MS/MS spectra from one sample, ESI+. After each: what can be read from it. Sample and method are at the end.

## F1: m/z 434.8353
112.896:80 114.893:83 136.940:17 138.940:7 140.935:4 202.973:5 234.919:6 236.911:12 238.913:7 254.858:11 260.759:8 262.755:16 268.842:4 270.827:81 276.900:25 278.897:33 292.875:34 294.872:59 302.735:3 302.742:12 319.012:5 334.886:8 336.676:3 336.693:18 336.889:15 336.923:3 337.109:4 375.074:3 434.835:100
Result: Reads as inorganic or metal-containing ion. (p = 0.80). tR 22 s.

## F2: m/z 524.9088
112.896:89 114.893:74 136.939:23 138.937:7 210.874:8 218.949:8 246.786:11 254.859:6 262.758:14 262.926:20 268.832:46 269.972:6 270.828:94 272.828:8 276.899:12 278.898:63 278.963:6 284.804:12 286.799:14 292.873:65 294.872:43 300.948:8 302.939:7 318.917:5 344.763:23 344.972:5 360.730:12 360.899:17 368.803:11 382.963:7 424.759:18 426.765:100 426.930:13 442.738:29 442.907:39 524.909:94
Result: Reads as inorganic or metal-containing ion. (p = 0.80). tR 22 s.

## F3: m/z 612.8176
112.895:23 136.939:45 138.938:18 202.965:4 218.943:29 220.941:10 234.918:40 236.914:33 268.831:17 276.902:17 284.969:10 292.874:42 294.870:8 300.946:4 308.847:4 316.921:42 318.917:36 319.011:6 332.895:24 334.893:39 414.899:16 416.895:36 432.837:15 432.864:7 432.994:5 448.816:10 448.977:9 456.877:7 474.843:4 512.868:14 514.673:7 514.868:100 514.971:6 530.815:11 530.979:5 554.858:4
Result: Reads as inorganic or metal-containing ion. (p = 0.80). tR 23 s.

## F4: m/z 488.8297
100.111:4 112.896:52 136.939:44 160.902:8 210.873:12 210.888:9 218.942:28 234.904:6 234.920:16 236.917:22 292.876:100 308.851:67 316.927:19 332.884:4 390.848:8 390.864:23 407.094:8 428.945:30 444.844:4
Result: Reads as inorganic or metal-containing ion. (p = 0.80). tR 26 s.

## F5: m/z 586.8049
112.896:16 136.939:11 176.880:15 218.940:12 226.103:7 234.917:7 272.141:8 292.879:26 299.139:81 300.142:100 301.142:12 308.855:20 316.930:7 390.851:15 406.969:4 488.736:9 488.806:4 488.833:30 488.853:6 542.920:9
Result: Reads as inorganic or metal-containing ion. (p = 0.80). tR 26 s.

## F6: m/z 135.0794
65.041:29 77.039:5[C6H5+] 79.056:8 91.055:100[C7H7+] 92.060:5 105.070:32[C8H9+] 107.087:89 135.081:71[C9H11O+ precursor]
Result: C9H11O+; most likely C9H10O as [M+H]+. No structure assigned. A better scan would help confirm this. (p = 0.76). tR 45 s.
Chance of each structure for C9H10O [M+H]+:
- Phenylacetone, CC(=O)Cc1ccccc1: 17%
- 2,4-Dimethylbenzaldehyde, Cc1ccc(C=O)c(C)c1: 9%
- not listed: 74%

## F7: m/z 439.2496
111.041:4 119.085:100[C9H11+] 133.065:13[C9H9O+] 135.083:3 155.105:3 256.968:4 261.111:53[C15H17O4+] 263.128:6[C15H19O4+] 305.176:12[C18H25O4+] 319.153:4[C18H23O5+] 385.303:3 439.250:71[C27H35O5+ precursor]
Result: Tentative composition C27H35O5+. (p = 0.57). tR 59 s.

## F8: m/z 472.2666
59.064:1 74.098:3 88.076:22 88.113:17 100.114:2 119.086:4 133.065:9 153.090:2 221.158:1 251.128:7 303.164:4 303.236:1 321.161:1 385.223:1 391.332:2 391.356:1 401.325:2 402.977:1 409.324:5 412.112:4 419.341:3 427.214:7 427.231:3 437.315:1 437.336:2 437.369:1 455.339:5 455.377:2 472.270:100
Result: Small ions: 119.086 C9H11+, 88.113 C5H14N+, 88.076 C4H10NO+. Candidate ion formulas, none certain: C27H38NO6+ (score 0.08, explains 42%). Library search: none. tR 59 s.

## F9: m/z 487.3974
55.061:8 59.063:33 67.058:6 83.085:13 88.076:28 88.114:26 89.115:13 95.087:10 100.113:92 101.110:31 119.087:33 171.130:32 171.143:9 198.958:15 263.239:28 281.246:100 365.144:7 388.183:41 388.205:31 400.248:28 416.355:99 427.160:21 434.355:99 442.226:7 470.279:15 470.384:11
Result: Small ions: 88.076 C4H10NO+, 83.085 C6H11+. No formula scored well. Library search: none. tR 61 s.

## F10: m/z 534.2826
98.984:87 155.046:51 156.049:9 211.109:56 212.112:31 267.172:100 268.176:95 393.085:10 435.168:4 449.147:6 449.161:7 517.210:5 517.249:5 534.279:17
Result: Candidate ion formulas, none certain: C25H45NO9P+ (score 0.43, explains 74%). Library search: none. tR 62 s.

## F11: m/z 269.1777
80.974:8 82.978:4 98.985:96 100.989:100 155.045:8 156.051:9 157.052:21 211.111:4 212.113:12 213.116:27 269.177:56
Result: Precursor loses C4H8 to 213.116. No formula scored well. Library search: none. tR 66 s.

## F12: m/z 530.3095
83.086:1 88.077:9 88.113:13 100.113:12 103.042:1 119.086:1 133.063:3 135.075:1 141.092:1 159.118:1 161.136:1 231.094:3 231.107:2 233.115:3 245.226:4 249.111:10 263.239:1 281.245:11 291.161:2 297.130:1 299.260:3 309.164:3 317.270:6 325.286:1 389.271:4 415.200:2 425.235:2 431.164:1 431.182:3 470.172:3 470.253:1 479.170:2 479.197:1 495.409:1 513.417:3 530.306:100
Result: Small ions: 119.086 C9H11+, 100.113 C6H14N+, 83.086 C6H11+. No formula scored well. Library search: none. tR 74 s.

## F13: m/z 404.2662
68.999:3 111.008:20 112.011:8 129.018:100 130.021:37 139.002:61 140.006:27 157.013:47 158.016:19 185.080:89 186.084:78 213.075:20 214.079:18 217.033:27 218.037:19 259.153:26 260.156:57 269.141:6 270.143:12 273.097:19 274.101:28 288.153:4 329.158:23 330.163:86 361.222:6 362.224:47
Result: Small ions: 129.018 C5H5O4+, 111.008 C5H3O3+. No formula scored well. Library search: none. tR 86 s.

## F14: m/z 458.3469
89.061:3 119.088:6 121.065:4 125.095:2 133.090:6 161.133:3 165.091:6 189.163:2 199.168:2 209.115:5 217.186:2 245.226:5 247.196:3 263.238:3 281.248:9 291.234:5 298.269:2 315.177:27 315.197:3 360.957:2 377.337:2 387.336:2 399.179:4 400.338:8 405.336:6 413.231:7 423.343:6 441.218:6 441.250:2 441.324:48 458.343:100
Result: Small ions: 161.133 C12H17+, 121.065 C8H9O+. No formula scored well. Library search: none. tR 89 s.

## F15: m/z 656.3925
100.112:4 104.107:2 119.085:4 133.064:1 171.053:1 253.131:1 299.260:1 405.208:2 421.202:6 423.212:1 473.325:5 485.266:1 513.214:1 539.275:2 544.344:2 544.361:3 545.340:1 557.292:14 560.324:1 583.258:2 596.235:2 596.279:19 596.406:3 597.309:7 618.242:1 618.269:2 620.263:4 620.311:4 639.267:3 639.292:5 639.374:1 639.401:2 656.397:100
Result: Small ions: 119.085 C9H11+, 104.107 C5H14NO+, 100.112 C6H14N+. No formula scored well. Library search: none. tR 108 s.

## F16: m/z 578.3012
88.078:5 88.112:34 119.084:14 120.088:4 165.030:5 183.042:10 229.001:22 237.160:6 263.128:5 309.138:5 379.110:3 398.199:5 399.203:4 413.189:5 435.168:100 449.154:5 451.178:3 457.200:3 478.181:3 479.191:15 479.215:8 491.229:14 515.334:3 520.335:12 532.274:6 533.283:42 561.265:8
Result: Precursor loses CH3NO to 533.283. Small ions: 88.112 C5H14N+. No formula scored well. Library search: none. tR 118 s.

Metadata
Organism or sample type: Homo sapiens
Material: plasma
Clinical group: scleroderma with PAH
Method: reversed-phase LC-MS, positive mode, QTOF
Treatment: peak exercise
Data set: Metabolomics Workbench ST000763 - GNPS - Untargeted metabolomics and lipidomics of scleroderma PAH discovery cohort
